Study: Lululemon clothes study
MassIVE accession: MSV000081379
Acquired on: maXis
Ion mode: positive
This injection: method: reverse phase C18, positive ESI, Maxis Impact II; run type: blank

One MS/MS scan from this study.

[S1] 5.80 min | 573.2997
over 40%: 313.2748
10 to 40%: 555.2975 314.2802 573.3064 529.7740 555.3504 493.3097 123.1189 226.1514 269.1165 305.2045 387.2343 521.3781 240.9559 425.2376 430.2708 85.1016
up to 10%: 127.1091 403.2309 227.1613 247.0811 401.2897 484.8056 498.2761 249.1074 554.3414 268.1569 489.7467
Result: Tentatively the lipid LPI 16:0 (C25H49O12P, [M+H]+). Confidence 0.63.
Fragment ions: 573.3064: precursor; 555.2975: C25H48O11P+ (loss of H2O); 403.2309: C20H35O8+; 401.2897: C22H41O6+; 387.2343: C20H35O7+; 313.2748: C19H37O3+; 247.0811: C10H15O7+; 85.1016: C6H13+
